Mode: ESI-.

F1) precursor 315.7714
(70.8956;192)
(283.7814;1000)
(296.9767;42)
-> Likely inorganic or metal-containing ion. Retention 0.2 min. CE 21.5.

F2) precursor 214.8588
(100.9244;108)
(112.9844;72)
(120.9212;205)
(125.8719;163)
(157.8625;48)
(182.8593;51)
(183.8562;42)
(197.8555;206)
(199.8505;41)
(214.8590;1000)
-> Likely inorganic or metal-containing ion. The spectrum may be mixed. Retention 0.2 min. CE 21.5.

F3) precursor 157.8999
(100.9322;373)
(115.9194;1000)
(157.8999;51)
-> Likely inorganic or metal-containing ion. The spectrum may be mixed. Retention 0.4 min. CE 21.5.

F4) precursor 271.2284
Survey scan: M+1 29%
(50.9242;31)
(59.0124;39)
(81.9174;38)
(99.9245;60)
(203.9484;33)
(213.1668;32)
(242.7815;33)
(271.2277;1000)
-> Tentative composition C16H31O3-. This scan alone may not settle the call. Retention 0.4 min. CE 21.5.

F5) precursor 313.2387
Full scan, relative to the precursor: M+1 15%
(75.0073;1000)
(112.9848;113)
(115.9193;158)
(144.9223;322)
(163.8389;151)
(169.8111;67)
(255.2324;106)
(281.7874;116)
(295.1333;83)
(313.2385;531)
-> C18H33O4-; most likely C18H34O4 as [M-H]-. No structure assigned. Retention 0.4 min. CE 21.5.

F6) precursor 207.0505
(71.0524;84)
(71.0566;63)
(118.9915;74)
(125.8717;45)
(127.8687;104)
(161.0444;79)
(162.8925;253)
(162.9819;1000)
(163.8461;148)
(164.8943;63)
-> Likely inorganic or metal-containing ion. The spectrum may be mixed. Retention 0.8 min. CE 21.5.

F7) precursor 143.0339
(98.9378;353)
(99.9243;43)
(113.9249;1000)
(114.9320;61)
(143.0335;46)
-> Likely inorganic or metal-containing ion. The spectrum may be mixed. Retention 0.8 min. CE 21.5.

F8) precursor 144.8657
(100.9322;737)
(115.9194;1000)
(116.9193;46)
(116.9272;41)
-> Likely inorganic or metal-containing ion. The spectrum may be mixed. Retention 0.8 min. CE 21.5.

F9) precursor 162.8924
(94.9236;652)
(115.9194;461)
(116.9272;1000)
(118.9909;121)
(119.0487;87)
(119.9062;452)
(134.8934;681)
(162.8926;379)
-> Likely inorganic or metal-containing ion. The spectrum may be mixed. Retention 0.8 min. CE 21.5.

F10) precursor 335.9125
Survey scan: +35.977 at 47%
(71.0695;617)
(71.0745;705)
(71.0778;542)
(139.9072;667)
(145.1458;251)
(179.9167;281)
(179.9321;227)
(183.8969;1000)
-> Likely inorganic or metal-containing ion. This scan alone may not settle the call. Retention 0.8 min. CE 21.5.

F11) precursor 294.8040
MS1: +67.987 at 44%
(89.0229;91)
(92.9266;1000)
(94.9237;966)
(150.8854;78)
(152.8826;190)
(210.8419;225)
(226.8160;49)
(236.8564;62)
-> Likely inorganic or metal-containing ion. Retention 0.9 min. CE 21.5.

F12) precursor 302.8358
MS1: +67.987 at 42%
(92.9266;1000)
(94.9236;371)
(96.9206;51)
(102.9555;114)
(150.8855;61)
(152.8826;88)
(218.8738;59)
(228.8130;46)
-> Likely inorganic or metal-containing ion. Retention 0.9 min. CE 21.5.

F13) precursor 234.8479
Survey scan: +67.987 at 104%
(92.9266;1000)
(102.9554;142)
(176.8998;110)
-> Likely inorganic or metal-containing ion. Retention 0.9 min. CE 21.5.

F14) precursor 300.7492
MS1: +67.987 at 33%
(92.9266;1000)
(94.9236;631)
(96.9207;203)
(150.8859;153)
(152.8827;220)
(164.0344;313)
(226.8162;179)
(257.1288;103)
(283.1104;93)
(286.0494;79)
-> Likely inorganic or metal-containing ion. Retention 1.0 min. CE 21.5.

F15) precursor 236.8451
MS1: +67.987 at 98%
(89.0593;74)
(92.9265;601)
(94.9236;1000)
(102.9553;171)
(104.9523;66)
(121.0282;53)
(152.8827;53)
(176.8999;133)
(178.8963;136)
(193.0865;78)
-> Likely inorganic or metal-containing ion. Retention 1.0 min. CE 21.5.

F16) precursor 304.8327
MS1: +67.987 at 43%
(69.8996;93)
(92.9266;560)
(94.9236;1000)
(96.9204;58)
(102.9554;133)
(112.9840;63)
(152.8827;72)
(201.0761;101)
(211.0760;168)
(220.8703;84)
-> Likely inorganic or metal-containing ion. Retention 1.0 min. CE 21.5.

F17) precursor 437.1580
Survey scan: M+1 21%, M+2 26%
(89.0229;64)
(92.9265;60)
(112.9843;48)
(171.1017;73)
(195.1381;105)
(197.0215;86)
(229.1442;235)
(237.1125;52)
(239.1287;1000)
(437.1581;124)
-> No confident formula. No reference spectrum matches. Retention 1.0 min. CE 21.5.

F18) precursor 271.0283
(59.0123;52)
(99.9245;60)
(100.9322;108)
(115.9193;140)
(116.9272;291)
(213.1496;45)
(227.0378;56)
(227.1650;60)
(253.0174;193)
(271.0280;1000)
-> Neutral losses: H2O to 253.0174. No confident formula. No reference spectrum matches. The spectrum may be mixed. Retention 1.1 min. CE 21.5.

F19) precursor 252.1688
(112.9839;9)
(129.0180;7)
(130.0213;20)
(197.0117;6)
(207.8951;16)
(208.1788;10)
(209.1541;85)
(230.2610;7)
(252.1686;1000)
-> Neutral losses: CO2 to 208.1788. Tentative composition C15H23O3-. The selected precursor is its M+1 isotope peak. Retention 1.2 min. CE 21.5.

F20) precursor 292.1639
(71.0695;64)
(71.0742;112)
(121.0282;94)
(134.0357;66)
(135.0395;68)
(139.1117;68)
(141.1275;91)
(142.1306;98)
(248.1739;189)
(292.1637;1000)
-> Neutral losses: CO2 to 248.1739. Tentative composition C17H23O4-. The selected precursor is its M+1 isotope peak. The spectrum may be mixed. Retention 1.9 min. CE 21.5.

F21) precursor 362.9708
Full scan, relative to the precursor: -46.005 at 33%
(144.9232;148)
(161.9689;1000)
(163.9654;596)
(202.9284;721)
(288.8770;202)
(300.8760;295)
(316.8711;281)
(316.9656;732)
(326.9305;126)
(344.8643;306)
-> Likely inorganic or metal-containing ion. Retention 2.0 min. CE 21.5.

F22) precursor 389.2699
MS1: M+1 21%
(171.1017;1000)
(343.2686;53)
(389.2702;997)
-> Tentative composition C24H37O4-. This scan alone may not settle the call. Retention 2.2 min. CE 21.5.

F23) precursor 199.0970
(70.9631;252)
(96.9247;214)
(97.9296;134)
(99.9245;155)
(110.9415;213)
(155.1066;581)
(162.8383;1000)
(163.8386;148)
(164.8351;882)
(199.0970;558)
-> Neutral losses: CO2 to 155.1066. Tentative composition C10H15O4-. The spectrum may be mixed. Retention 2.2 min. CE 21.5.

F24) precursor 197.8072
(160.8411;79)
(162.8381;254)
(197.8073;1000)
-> Likely inorganic or metal-containing ion. This scan alone may not settle the call. Retention 2.4 min. CE 21.5.

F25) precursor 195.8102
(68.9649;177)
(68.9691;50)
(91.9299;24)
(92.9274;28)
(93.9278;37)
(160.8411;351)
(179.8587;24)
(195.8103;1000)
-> Likely inorganic or metal-containing ion. Retention 2.4 min. CE 21.5.

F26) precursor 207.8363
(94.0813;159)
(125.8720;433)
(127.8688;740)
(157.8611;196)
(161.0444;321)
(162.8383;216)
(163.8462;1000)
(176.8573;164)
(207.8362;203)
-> Likely inorganic or metal-containing ion. Retention 2.5 min. CE 21.5.

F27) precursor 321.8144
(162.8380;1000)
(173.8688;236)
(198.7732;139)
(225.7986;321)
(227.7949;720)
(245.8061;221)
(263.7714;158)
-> Likely inorganic or metal-containing ion. Retention 2.5 min. CE 21.5.

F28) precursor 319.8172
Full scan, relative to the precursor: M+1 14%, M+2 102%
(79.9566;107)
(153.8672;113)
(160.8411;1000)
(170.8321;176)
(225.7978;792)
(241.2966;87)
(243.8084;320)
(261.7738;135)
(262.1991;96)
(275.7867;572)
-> Likely inorganic or metal-containing ion. Retention 2.5 min. CE 21.5.

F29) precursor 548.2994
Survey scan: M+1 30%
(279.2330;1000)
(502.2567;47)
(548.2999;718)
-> No confident formula. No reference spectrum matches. Retention 2.6 min. CE 21.5.

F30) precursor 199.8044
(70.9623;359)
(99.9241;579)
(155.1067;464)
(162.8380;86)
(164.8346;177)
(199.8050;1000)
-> Likely inorganic or metal-containing ion. The spectrum may be mixed. Retention 2.7 min. CE 21.5.

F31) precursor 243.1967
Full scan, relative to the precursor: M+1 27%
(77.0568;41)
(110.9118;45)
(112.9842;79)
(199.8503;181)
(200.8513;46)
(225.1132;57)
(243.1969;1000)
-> Tentative composition C14H27O3-. Retention 2.8 min. CE 21.5.

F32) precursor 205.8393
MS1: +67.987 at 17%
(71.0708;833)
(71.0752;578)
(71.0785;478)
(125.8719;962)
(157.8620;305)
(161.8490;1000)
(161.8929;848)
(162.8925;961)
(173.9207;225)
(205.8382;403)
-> Likely inorganic or metal-containing ion. Retention 2.8 min. CE 21.5.

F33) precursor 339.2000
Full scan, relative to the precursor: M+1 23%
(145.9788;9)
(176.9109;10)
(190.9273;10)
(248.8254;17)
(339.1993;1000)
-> Tentative composition C19H31O3S-. This scan alone may not settle the call. Retention 3.1 min. CE 21.5.

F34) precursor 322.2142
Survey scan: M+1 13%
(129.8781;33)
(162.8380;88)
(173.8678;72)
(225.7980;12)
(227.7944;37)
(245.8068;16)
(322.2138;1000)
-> Tentative composition C16H33O4S-. The selected precursor is its M+1 isotope peak. Retention 3.2 min. CE 21.5.

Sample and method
Sample origin: Solanum lycopersicum
Mass spectrometer: Thermo Q Exactive Plus Orbitrap
Treatment: control (no waterlogging)
Method: C30 reversed phase, negative mode
Material: roots
Extract: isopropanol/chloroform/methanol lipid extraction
Strain: Moneymaker
Run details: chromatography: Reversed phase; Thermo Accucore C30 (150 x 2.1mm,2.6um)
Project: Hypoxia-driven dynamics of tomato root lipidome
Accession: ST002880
